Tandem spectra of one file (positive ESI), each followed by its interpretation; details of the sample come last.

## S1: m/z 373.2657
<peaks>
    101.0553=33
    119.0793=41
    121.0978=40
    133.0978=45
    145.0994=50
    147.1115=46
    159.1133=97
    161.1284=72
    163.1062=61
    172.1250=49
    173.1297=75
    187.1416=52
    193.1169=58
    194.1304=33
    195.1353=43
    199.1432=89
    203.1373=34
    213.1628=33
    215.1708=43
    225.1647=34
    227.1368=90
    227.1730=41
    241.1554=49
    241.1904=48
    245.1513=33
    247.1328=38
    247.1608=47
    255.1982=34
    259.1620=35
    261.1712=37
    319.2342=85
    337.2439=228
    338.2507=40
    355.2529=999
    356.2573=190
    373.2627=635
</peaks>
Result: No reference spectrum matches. Formula: undetermined. Mass differences fit H2O to 355.2529, 2 H2O to 337.2439. By mass alone: 163.1062 C6H15N2O3+. It comes off at 4.9 min.

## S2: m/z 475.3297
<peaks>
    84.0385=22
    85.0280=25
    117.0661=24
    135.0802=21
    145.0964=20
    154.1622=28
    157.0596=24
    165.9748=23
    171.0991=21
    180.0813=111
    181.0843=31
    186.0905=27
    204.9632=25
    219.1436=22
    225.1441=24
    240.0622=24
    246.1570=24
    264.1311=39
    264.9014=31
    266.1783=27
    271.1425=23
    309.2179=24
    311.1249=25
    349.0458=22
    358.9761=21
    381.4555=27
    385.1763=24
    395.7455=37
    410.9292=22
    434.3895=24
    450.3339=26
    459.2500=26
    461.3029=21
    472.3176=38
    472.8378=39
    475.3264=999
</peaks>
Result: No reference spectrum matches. Formula: undetermined. By mass alone: 157.0596 C6H9N2O3+, 145.0964 C6H13N2O2+, 85.0280 C4H5O2+. It comes off at 4.7 min.

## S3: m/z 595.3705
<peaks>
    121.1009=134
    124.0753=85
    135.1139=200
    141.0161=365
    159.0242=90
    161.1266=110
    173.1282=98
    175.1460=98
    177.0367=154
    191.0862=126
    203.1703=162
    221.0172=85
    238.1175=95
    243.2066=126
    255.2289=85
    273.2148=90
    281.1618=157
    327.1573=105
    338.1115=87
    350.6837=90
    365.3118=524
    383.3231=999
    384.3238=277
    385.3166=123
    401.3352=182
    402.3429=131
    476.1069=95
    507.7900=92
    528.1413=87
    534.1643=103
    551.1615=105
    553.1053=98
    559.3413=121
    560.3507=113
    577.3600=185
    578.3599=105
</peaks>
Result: Best ion formula, uncertain: C35H51N2O6+. This scan alone may not settle the call. It comes off at 4.8 min.

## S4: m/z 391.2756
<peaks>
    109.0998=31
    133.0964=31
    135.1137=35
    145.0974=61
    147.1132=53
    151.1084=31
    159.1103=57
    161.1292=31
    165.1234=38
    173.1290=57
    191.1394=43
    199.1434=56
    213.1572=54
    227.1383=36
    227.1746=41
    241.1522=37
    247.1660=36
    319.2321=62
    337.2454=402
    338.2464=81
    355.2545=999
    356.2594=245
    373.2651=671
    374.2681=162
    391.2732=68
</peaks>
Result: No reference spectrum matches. Formula: undetermined. Mass differences fit H2O to 373.2651, 2 H2O to 355.2545. It comes off at 4.9 min.

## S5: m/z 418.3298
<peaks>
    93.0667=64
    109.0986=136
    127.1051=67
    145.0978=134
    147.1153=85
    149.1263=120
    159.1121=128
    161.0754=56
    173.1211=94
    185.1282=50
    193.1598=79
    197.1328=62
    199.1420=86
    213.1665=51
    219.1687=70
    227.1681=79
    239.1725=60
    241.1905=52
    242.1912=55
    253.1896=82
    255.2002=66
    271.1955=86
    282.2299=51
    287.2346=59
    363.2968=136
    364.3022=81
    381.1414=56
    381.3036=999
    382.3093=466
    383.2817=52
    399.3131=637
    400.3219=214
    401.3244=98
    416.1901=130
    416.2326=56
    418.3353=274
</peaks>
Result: Best ion formula, uncertain: C26H44NO3+. It comes off at 4.7 min.
Annotated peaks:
- 147.1153 C11H15+
- 197.1328 C15H17+
- 287.2346 C20H31O+
- 381.3036 C26H39NO+•
- 399.3131 C26H41NO2+•
- 400.3219 C26H42NO2+ loss of H2O

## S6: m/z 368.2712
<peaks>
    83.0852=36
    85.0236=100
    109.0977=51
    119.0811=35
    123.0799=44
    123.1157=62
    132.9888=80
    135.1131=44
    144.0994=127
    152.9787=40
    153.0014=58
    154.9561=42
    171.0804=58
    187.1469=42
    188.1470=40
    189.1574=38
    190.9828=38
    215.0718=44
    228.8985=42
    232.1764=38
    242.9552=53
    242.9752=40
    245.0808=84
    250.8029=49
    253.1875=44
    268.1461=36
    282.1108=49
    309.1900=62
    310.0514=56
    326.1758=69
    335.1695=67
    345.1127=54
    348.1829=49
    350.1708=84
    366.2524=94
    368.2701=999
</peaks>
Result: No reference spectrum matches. Formula: undetermined. By mass alone: 123.1157 C9H15+, 119.0811 C4H11N2O2+, 83.0852 C6H11+. It comes off at 4.9 min.

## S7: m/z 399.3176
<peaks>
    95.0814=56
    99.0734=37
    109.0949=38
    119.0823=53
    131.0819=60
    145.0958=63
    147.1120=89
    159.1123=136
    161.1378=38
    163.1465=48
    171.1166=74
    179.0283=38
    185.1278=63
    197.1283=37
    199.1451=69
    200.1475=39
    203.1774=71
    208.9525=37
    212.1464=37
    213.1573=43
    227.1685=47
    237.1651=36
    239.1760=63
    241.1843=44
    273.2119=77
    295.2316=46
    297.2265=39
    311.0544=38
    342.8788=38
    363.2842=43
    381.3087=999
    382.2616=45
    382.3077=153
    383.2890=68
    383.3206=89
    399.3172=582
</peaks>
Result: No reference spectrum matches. Formula: undetermined. By mass alone: 171.1166 C13H15+, 147.1120 C6H15N2O2+, 145.0958 C6H13N2O2+. It comes off at 4.7 min.

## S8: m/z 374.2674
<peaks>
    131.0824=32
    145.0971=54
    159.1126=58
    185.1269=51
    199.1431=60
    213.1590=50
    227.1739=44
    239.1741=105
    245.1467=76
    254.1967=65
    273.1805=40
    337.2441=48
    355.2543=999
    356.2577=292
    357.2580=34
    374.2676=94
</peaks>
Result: Best ion formula, uncertain: C23H36NO3+. This scan alone may not settle the call. Much of the strong signal is not assigned to this ion. It comes off at 4.5 min.

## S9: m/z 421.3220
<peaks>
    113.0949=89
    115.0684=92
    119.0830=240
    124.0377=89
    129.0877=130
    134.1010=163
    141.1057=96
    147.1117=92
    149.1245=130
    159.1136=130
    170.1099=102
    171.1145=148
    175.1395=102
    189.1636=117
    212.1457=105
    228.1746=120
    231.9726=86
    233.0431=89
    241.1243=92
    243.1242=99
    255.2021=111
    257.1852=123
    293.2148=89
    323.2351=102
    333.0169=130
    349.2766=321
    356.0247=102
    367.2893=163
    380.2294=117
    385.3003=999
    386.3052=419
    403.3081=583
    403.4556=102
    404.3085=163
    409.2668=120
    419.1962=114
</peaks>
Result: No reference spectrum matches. Formula: undetermined. Mass differences fit 2 H2O to 385.3003, 3 H2O to 367.2893. By mass alone: 147.1117 C6H15N2O2+. It comes off at 4.5 min.

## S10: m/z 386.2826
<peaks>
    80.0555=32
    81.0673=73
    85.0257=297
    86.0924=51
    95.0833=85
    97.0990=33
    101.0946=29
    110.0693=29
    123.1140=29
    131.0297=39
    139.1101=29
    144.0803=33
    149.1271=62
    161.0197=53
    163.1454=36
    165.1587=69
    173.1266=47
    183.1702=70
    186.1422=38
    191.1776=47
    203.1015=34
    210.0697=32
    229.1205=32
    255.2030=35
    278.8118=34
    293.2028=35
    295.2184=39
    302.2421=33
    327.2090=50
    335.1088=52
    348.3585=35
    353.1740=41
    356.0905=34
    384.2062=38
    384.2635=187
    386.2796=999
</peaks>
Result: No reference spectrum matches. Formula: undetermined. Mass differences fit C3H9N to 327.2090, C3H9NO2 to 295.2184. By mass alone: 149.1271 C6H17N2O2+, 144.0803 C10H10N+. It comes off at 4.7 min.

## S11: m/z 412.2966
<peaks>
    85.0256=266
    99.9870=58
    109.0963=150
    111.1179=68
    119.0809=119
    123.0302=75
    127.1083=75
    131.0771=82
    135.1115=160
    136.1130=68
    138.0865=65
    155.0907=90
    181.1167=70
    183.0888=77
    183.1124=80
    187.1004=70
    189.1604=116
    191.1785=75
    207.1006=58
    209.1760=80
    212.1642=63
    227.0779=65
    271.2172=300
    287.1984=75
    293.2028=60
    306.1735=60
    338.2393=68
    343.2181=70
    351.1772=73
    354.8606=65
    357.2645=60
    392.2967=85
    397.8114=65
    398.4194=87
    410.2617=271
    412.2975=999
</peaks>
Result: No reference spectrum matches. Formula: undetermined. By mass alone: 135.1115 C5H15N2O2+, 119.0809 C4H11N2O2+. It comes off at 4.8 min.

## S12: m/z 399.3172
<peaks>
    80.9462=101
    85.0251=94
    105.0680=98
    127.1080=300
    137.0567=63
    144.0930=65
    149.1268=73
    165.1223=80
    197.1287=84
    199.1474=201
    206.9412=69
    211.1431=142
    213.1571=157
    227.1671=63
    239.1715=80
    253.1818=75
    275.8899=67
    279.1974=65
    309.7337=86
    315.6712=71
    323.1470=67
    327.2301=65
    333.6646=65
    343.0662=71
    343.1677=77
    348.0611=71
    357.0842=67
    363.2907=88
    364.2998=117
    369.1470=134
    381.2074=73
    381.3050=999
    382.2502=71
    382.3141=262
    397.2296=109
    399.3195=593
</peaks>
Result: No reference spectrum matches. Formula: undetermined. Mass differences fit H2O to 381.3050. By mass alone: 165.1223 C6H17N2O3+. It comes off at 4.6 min.

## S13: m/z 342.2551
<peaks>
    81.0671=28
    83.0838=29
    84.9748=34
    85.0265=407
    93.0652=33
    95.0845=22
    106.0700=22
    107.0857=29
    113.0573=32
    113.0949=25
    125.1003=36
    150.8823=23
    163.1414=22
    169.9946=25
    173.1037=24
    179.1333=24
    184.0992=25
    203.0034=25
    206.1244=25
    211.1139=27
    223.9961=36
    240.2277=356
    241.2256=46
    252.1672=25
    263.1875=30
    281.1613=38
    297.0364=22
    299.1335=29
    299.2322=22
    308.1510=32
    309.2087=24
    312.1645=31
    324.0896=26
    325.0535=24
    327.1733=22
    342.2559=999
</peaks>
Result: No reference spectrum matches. Formula: undetermined. By mass alone: 107.0857 C8H11+, 95.0845 C7H11+. It comes off at 4.6 min.

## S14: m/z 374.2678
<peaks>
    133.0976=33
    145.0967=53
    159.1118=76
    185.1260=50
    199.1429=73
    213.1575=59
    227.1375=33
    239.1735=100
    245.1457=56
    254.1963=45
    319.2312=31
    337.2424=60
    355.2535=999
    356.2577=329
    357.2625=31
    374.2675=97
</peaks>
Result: Composition C23H36NO3+; not identified further. This scan alone may not settle the call. It comes off at 4.6 min.

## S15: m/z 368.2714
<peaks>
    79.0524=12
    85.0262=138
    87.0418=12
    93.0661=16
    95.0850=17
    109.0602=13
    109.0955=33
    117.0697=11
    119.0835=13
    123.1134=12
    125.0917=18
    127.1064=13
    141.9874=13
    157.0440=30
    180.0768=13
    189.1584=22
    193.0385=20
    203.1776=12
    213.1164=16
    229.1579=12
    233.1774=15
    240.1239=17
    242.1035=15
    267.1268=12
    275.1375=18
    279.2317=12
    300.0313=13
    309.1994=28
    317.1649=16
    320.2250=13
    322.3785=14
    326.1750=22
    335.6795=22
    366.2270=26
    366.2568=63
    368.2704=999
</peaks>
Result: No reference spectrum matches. Formula: undetermined. By mass alone: 117.0697 C9H9+, 95.0850 C7H11+. It comes off at 4.9 min.

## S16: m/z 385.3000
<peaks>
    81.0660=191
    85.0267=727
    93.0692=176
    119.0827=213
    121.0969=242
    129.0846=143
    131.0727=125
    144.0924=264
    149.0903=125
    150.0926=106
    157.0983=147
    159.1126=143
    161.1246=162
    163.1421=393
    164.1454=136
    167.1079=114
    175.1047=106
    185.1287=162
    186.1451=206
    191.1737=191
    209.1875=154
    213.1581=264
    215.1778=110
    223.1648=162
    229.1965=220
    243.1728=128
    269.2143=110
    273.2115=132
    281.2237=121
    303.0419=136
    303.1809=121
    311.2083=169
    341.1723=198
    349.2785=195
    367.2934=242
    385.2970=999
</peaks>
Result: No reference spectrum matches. Formula: undetermined. Mass differences fit 2 H2O to 349.2785. By mass alone: 93.0692 C7H9+. It comes off at 4.5 min.

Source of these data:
Organism: Homo sapiens
Instrument: impact
Extract: ethanol-water (9:1)
Method: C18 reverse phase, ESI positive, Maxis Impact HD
Clinical group: healthy
Material: feces
Time: day 2
Data set: Malawi Legume Study
Keywords: Stool, metabolomics
